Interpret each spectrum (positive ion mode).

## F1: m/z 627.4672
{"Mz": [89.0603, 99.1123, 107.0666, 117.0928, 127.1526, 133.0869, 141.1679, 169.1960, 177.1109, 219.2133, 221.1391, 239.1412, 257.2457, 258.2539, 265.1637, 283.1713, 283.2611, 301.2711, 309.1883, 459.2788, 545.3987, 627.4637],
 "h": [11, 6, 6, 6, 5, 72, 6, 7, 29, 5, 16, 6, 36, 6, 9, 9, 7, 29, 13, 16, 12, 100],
 "annotation": ["C4H9O2+", "", "", "", "", "C6H13O3+", "", "C12H25+", "", "", "C10H21O5+", "", "", "", "C12H25O6+", "C19H23O2+", "", "", "", "C20H43O11+", "", "precursor"]}
Interpretation: Ion C32H67O11+, likely [M+H]+ of C32H66O11; structure open. A better scan would help confirm this. Retention time: 6.7 min.
Structure candidates for C32H66O11 [M+H]+, most likely first: CCCCCCCCCCCCOCCOCCOCCOCCOCCOCCOCCOCCOCCOCCO: 0.30; CCCCCCOCCOCCOCCOCCOCCOCCOCCOCCOCCOCCOCCCCCC: 0.03; CCCCCCCCOCCOCCOCCOCCOCCOCCOCCOCCOCCOCCOCCCC: 0.03; other: 0.64

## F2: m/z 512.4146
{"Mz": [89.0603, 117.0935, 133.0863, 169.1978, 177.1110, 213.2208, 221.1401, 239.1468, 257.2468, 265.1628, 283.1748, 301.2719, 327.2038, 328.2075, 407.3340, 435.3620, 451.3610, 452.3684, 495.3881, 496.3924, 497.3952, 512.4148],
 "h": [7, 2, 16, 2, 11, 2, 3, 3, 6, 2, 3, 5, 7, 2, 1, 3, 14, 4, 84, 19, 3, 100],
 "annotation": ["C4H9O2+", "", "C6H13O3+", "", "C8H17O4+", "", "", "", "C16H33O2+", "", "", "", "C14H31O8+", "", "", "", "C24H51O7+ loss of C2H7NO", "", "C26H55O8+ loss of NH3", "", "", ""]}
Interpretation: [M+NH4]+ of C26H54O8; a weak lead is Dodecylheptaglycol, CCCCCCCCCCCCOCCOCCOCCOCCOCCOCCOCCO or something close to it. Retention time: 6.7 min.
Structure candidates for C26H54O8 [M+NH4]+, most likely first: Dodecylheptaglycol, CCCCCCCCCCCCOCCOCCOCCOCCOCCOCCOCCO: 0.68; other: 0.32

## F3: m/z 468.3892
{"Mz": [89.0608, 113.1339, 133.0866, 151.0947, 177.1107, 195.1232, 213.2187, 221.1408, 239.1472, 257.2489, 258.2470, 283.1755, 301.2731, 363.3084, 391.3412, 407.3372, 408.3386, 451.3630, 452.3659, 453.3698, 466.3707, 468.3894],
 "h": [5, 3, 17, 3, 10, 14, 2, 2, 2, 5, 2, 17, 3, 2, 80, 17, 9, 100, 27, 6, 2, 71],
 "annotation": ["", "", "", "", "", "C8H19O5+", "", "", "", "C16H33O2+", "", "C12H27O7+", "", "", "C22H47O5+ loss of C2H7NO2", "C22H47O6+ loss of C2H7NO", "", "C24H51O7+ loss of NH3", "", "", "", "precursor"]}
Interpretation: Ion C24H54NO7+, likely [M+NH4]+ of C24H50O7; structure open. A better scan would help confirm this. Retention time: 6.7 min.
Structure candidates for C24H50O7 [M+NH4]+, most likely first: Hexaethylene glycol monododecyl ether, CCCCCCCCCCCCOCCOCCOCCOCCOCCOCCO: 0.28; CC(C)CC(C)CC(OCCOCCOCCOCCOCCOCCO)C(C)(C)C: 0.04; other: 0.68

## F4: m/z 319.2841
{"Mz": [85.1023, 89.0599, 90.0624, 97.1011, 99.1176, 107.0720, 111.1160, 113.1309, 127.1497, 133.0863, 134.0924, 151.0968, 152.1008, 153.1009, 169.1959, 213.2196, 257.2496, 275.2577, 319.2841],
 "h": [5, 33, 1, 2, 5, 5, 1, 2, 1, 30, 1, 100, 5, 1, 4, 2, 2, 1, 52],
 "annotation": ["C6H13+", "", "", "", "C7H15+", "", "", "", "", "", "", "C6H15O4+", "", "", "", "", "", "", "precursor"]}
Interpretation: Ion C18H39O4+, likely [M+H]+ of C18H38O4; structure open. Retention time: 6.7 min.
Structure candidates for C18H38O4 [M+H]+, most likely first: Triethylene Glycol Monododecyl Ether, CCCCCCCCCCCCOCCOCCOCCO: 0.30; other: 0.70

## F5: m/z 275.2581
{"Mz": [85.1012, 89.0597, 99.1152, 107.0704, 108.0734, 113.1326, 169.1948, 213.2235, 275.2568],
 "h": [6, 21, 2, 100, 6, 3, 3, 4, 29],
 "annotation": ["C6H13+", "", "", "C4H11O3+", "", "", "", "", "precursor"]}
Interpretation: [M+H]+ of C16H34O3; probably 2-(2-dodecoxyethoxy)ethanol, CCCCCCCCCCCCOCCOCCO or a near isomer. Retention time: 6.7 min.
Structure candidates for C16H34O3 [M+H]+, most likely first: 2-(2-dodecoxyethoxy)ethanol, CCCCCCCCCCCCOCCOCCO: 0.80; other: 0.20

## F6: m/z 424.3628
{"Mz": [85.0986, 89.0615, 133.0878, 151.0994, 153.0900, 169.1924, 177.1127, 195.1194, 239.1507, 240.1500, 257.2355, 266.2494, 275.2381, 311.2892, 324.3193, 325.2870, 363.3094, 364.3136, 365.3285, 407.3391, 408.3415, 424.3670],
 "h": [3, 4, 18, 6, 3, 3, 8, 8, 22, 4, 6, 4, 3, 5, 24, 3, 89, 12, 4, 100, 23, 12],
 "annotation": ["", "", "", "", "", "", "", "", "C10H23O6+", "", "", "", "", "", "", "", "C20H43O5+ loss of C2H7NO", "", "", "C22H47O6+ loss of NH3", "", "precursor"]}
Interpretation: Best ion formula, uncertain: C22H50NO6+. This ion alone may not settle the call. Retention time: 6.7 min.

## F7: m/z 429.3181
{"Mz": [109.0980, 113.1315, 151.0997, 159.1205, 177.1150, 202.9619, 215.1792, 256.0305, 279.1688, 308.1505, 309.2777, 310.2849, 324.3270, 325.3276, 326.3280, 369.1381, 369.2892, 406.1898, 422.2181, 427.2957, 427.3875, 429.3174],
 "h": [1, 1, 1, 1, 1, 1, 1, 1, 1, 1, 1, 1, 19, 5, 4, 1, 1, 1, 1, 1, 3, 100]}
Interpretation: The ion is C22H46NaO6+. This ion alone may not settle the call. Retention time: 6.7 min.

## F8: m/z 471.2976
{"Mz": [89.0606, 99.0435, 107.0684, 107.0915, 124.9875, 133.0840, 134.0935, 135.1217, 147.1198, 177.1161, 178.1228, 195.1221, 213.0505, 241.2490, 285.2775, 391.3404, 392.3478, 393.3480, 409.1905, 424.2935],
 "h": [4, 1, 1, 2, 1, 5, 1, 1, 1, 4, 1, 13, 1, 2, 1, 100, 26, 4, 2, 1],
 "annotation": ["C4H9O2+", "", "", "", "", "", "", "", "", "", "", "", "", "", "", "C22H47O5+ loss of SO3", "", "", "", ""]}
Interpretation: [M+H]+ of C22H46O8S; probably CCCCCCCCCCCCCCOCCOCCOCCOCCOS(=O)(=O)O or a near isomer. Retention time: 6.8 min.
Structure candidates for C22H46O8S [M+H]+, most likely first: CCCCCCCCCCCCCCOCCOCCOCCOCCOS(=O)(=O)O: 0.71; other: 0.29

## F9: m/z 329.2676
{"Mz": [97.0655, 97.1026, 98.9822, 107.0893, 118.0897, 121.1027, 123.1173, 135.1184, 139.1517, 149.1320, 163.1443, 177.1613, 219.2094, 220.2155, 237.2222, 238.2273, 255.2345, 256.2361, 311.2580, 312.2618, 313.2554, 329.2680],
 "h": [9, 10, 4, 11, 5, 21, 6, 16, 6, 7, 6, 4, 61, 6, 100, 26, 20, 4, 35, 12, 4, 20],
 "annotation": ["C6H9O+", "C7H13+", "", "", "", "C9H13+", "C9H15+", "C10H15+", "", "C11H17+", "", "", "C16H27+", "", "C16H29O+ loss of C3H8O3", "", "", "", "C19H35O3+ loss of H2O", "", "", "precursor"]}
Interpretation: Probably MG 16:1, C19H36O4, as [M+H]+. Retention time: 6.8 min.

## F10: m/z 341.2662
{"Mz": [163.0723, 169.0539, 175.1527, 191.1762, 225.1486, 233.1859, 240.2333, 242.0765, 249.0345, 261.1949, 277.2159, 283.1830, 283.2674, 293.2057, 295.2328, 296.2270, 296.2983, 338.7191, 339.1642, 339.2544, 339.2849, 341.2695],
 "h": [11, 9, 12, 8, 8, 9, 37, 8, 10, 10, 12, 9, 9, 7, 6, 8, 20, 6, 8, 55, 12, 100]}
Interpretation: The ion is C20H37O4+. A better scan would help confirm this. Retention time: 6.8 min.

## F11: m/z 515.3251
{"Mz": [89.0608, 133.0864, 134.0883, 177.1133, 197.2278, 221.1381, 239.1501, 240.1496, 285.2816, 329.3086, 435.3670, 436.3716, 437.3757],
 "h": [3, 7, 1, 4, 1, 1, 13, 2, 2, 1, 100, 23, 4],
 "annotation": ["", "C6H13O3+", "", "", "", "", "C10H23O6+", "", "", "", "C24H51O6+ loss of SO3", "", ""]}
Interpretation: [M+H]+ of C24H50O9S; a weak lead is CCCCCCCCCCCCCCOCCOCCOCCOCCOCCOS(=O)(=O)O or something close to it. Retention time: 6.8 min.
Structure candidates for C24H50O9S [M+H]+, most likely first: CCCCCCCCCCCCCCOCCOCCOCCOCCOCCOS(=O)(=O)O: 0.62; other: 0.38

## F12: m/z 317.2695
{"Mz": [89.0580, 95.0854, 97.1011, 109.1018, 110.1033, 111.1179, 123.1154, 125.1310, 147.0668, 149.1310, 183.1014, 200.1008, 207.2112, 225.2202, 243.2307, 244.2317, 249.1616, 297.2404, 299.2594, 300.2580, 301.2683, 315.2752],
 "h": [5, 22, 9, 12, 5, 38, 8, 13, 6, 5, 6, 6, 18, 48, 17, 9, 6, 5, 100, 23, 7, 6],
 "annotation": ["", "C7H11+", "C7H13+", "C8H13+", "", "C8H15+", "", "", "C6H11O4+", "", "", "", "C15H27+", "C15H29O+ loss of C3H8O3", "C15H31O2+ loss of C3H6O2", "", "", "", "C18H35O3+ loss of H2O", "", "", ""]}
Interpretation: Probably MG 15:0, C18H36O4, as [M+H]+. Retention time: 6.8 min.

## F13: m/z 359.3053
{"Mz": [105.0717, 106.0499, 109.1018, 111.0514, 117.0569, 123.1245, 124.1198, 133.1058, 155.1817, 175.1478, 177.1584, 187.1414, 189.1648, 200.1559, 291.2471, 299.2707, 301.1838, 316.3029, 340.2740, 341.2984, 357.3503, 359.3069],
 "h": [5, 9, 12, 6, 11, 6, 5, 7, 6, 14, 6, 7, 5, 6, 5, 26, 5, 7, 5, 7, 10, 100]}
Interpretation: Best ion formula, uncertain: C23H39N2O+. Retention time: 6.8 min.

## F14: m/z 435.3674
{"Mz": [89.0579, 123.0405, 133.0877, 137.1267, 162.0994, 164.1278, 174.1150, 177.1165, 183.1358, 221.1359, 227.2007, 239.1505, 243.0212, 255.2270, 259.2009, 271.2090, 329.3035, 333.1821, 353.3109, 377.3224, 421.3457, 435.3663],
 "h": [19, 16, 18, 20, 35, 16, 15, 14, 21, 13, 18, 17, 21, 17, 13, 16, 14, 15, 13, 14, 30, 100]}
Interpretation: Best ion formula, uncertain: C24H51O6+. A better scan would help confirm this. Some main peaks are unassigned, so the spectrum may be mixed. Retention time: 6.8 min.

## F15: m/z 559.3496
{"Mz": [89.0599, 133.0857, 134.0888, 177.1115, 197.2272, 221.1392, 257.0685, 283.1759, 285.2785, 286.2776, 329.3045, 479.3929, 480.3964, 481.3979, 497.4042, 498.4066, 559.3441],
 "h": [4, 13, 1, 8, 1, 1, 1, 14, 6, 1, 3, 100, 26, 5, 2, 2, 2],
 "annotation": ["", "C6H13O3+", "", "C8H17O4+", "", "", "", "C12H27O7+", "C18H37O2+", "", "", "C26H55O7+ loss of SO3", "", "", "", "", ""]}
Interpretation: [M+H]+ of C26H54O10S; a weak lead is CCCCCCCCCCCCCCOCCOCCOCCOCCOCCOCCOS(=O)(=O)O or something close to it. Retention time: 6.9 min.
Structure candidates for C26H54O10S [M+H]+, most likely first: CCCCCCCCCCCCCCOCCOCCOCCOCCOCCOCCOS(=O)(=O)O: 0.52; other: 0.48

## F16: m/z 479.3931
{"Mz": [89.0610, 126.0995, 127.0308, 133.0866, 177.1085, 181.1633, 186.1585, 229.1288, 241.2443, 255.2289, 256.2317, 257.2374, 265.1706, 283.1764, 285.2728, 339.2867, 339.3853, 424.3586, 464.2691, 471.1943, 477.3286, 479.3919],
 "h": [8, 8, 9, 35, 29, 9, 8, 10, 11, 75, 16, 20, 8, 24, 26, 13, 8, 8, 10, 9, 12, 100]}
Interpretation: Best ion formula, uncertain: C26H55O7+. Some main peaks are unassigned, so the spectrum may be mixed. Retention time: 6.9 min.

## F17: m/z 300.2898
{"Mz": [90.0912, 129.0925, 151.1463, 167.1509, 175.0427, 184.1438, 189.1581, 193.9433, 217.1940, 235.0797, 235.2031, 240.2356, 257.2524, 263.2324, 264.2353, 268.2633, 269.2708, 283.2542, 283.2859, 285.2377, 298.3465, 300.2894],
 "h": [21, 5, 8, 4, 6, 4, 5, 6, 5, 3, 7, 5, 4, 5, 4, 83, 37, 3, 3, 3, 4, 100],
 "annotation": ["C4H12NO+", "C7H13O2+", "", "", "", "", "", "", "", "", "", "", "", "", "", "C17H34NO+ loss of CH4O", "", "", "", "", "", "precursor"]}
Interpretation: The ion is C18H38NO2+. A better scan would help confirm this. Retention time: 6.9 min.

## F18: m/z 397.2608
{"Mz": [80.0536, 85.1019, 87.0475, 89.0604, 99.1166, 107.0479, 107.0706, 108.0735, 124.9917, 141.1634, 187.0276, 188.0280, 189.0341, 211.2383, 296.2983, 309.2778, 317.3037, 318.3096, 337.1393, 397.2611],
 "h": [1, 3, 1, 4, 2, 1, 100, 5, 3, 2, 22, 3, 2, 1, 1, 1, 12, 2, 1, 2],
 "annotation": ["", "", "", "", "", "", "C4H11O3+", "", "", "", "C4H11O6S+", "", "", "", "", "", "C19H41O3+ loss of SO3", "", "", "precursor"]}
Interpretation: [M+H]+ of C19H40O6S; a weak lead is 2-(2-pentadecoxyethoxy)ethyl hydrogen sulfate, CCCCCCCCCCCCCCCOCCOCCOS(=O)(=O)O or something close to it. Retention time: 6.9 min.
Structure candidates for C19H40O6S [M+H]+, most likely first: 2-(2-pentadecoxyethoxy)ethyl hydrogen sulfate, CCCCCCCCCCCCCCCOCCOCCOS(=O)(=O)O: 0.62; other: 0.38

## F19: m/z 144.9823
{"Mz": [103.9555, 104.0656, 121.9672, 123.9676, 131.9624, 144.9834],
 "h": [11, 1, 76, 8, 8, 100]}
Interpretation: Reads as inorganic or metal-containing ion. Retention time: 6.9 min.

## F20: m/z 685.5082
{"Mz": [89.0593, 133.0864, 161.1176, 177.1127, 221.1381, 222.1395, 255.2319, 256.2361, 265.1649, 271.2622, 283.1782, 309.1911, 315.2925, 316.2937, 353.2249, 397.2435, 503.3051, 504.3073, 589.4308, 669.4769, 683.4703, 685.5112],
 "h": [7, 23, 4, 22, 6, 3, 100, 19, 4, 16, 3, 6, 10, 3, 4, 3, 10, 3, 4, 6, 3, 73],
 "annotation": ["C4H9O2+", "C6H13O3+", "", "C8H17O4+", "C10H21O5+", "", "C16H31O2+", "", "C12H25O6+", "C17H35O2+", "", "C14H29O7+", "C19H39O3+", "", "", "", "C22H47O12+", "", "C32H61O9+ loss of C3H12O3", "C34H69O12+ loss of CH4", "", "precursor"]}
Interpretation: Ion C35H73O12+, likely [M+H]+ of C35H72O12; structure open. Retention time: 6.9 min.
Structure candidates for C35H72O12 [M+H]+, most likely first: CCCCCCCCCCCCCOCCOCCOCCOCCOCCOCCOCCOCCOCCOCCOCCO: 0.32; other: 0.68

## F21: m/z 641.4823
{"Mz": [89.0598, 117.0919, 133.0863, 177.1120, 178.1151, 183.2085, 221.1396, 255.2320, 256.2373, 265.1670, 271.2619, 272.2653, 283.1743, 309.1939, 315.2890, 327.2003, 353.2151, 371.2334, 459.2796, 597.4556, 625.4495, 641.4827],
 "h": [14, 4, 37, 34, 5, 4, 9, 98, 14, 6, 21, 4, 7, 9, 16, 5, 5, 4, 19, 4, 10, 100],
 "annotation": ["C4H9O2+", "C6H13O2+", "C6H13O3+", "C8H17O4+", "", "", "C10H21O5+", "C16H31O2+", "", "C12H25O6+", "C17H35O2+", "", "C12H27O7+", "C14H29O7+", "C19H39O3+", "C14H31O8+", "C16H33O8+", "", "C20H43O11+", "C31H65O10+ loss of C2H4O", "C32H65O11+ loss of CH4", "precursor"]}
Interpretation: Ion C33H69O11+, likely [M+H]+ of C33H68O11; structure open. Retention time: 7.0 min.
Structure candidates for C33H68O11 [M+H]+, most likely first: C13-Alcohol-10-ethoxylate, CCCCCCCCCCCCCOCCOCCOCCOCCOCCOCCOCCOCCOCCOCCO: 0.46; other: 0.54

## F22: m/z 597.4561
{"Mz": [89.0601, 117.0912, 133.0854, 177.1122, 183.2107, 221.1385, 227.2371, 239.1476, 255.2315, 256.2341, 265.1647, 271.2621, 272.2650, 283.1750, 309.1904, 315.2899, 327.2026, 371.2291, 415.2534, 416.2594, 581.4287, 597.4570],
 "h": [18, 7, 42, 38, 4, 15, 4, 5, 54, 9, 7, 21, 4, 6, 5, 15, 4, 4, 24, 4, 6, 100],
 "annotation": ["C4H9O2+", "C6H13O2+", "C6H13O3+", "C8H17O4+", "C13H27+", "C10H21O5+", "C15H31O+", "C10H23O6+", "C16H31O2+", "", "C12H25O6+", "C17H35O2+", "", "C12H27O7+", "C14H29O7+", "C19H39O3+", "C14H31O8+", "C16H35O9+", "C18H39O10+", "", "C30H61O10+ loss of CH4", "precursor"]}
Interpretation: Ion C31H65O10+, likely [M+H]+ of C31H64O10; structure open. Likely class: Organooxygen compounds. Retention time: 7.0 min.
Structure candidates for C31H64O10 [M+H]+, most likely first: CCCCCCCCCCCCCOCCOCCOCCOCCOCCOCCOCCOCCOCCO: 0.32; CC(C)CCCCCCCCCCOCCOCCOCCOCCOCCOCCOCCOCCOCCO: 0.05; CCCCCCCCCCC(C)COCCOCCOCCOCCOCCOCCOCCOCCOCCO: 0.04; other: 0.59

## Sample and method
Source: Homo sapiens
Mass spectrometer: maXis
Preparation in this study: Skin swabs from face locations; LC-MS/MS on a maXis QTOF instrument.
Material: facial skin swab
Treatment: Colgate facial cleanser
Time: day 14, 88 hours after use
Dataset: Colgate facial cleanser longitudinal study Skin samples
